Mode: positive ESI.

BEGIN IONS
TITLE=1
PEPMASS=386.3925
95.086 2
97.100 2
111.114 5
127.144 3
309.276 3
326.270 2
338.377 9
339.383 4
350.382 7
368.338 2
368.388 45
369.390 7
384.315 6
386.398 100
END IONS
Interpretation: Low-mass fragments fit 97.100 C7H13+, 95.086 C7H11+. No formula scored well. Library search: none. Eluted at 456 s.

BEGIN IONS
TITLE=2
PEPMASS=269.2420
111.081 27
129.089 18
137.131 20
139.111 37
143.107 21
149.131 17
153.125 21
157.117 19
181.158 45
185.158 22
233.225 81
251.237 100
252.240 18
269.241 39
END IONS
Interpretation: No formula scored well. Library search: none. Eluted at 452 s.

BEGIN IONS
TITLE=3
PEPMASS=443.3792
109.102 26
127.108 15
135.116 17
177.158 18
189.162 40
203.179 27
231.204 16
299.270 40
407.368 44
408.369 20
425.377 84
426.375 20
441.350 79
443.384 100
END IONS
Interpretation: Low-mass fragments fit 109.102 C8H13+. No formula scored well. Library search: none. Eluted at 485 s.

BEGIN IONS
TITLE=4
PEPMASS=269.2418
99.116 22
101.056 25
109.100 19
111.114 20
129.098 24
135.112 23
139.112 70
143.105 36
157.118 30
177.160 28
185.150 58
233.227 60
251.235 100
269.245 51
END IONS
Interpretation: No formula scored well. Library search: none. Eluted at 453 s.

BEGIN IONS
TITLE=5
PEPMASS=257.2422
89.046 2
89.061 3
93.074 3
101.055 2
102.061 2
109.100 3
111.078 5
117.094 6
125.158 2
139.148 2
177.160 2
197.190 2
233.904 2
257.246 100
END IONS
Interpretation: No formula scored well. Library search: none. Eluted at 460 s.

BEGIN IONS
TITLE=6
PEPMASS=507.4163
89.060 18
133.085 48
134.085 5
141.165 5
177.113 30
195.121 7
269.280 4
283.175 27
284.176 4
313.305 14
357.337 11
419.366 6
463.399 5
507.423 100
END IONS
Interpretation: Low-mass fragments fit 141.165 C10H21+, 89.060 C4H9O2+. No formula scored well. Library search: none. Eluted at 480 s.

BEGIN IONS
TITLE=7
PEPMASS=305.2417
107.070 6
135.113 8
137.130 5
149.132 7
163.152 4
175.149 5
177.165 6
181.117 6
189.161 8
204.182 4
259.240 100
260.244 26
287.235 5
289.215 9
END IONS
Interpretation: Formula candidates: C15H33N2O4+ (79% of fragment height). The first would be C15H32N2O4 as [M+H]+. Assuming C15H33N2O4+: main product ions: 289.215 C14H29N2O4+, 287.235 C15H31N2O3+, 259.240 C14H31N2O2+, 189.161 C9H21N2O2+, 181.117 C6H17N2O4+, 177.165 C13H21+, 175.149 C13H19+, 149.132 C11H17+, 135.113 C5H15N2O2+, 107.070 C4H11O3+. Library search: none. Eluted at 443 s.

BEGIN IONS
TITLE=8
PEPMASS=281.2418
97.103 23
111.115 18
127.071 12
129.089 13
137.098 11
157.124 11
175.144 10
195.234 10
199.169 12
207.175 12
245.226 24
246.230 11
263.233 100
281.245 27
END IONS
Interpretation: Neutral losses: H2O to 263.233. No formula scored well. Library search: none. Eluted at 450 s.

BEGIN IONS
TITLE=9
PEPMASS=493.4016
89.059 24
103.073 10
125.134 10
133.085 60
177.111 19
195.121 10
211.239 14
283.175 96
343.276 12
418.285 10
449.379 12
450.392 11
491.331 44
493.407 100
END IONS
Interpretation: Neutral losses: HNCO to 450.392. Low-mass fragments fit 125.134 C9H17+, 89.059 C4H9O2+. No formula scored well. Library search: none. Eluted at 463 s.

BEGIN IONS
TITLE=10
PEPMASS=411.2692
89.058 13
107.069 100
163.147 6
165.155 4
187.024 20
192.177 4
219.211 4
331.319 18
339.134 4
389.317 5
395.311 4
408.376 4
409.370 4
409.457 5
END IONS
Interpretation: [2M+H]+ of C9H19NO4; a weak lead is Dexpanthenol, CC(C)(CO)C(O)C(=O)NCCCO or something close to it. Another ion of the same compound would help confirm this. (p = 0.53). Eluted at 477 s.
Peaks:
  187.024 C7H7O6+
  163.147 C12H19+
  107.069 C4H11O3+
  89.058 C4H9O2+

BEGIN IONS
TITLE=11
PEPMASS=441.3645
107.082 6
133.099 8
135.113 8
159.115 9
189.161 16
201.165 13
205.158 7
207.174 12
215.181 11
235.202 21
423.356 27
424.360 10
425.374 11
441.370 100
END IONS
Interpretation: Neutral losses: H2O to 423.356. Formula candidates: C25H49N2O4+ (87% of fragment height). The first would be C25H48N2O4 as [M+H]+. Assuming C25H49N2O4+: peaks explained: 423.356 C25H47N2O3+, 235.202 C11H27N2O3+, 215.181 C16H23+, 207.174 C14H23O+, 205.158 C14H21O+, 201.165 C15H21+, 189.161 C9H21N2O2+, 159.115 C12H15+, 135.113 C5H15N2O2+, 133.099 C5H13N2O2+, 107.082 C3H11N2O2+. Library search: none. Eluted at 467 s.

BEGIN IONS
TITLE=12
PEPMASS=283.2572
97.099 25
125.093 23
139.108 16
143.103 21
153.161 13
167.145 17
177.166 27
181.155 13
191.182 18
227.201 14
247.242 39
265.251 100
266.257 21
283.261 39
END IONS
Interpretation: No formula scored well. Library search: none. Eluted at 468 s.

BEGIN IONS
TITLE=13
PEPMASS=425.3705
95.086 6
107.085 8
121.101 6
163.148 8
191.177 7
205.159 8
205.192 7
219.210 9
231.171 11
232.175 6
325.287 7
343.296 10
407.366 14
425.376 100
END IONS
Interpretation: Formula candidates: C25H49N2O3+ (96% of fragment height). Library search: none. Eluted at 486 s.

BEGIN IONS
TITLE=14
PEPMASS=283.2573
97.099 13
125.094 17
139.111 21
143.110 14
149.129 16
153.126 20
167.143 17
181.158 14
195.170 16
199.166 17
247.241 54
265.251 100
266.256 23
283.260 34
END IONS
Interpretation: No formula scored well. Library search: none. Eluted at 465 s.

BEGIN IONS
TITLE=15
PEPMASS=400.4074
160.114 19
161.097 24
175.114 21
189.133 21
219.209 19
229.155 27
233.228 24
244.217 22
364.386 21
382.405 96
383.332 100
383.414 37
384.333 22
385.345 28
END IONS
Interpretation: Neutral losses: 2 H2O to 364.386. No formula scored well. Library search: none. Eluted at 487 s.

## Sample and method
Organism: Homo sapiens
Acquired on: maXis
Preparation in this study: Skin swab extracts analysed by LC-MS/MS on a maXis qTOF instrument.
Material: skin swab extract
Title: skin swabs
Tags: skin swabs, lesions
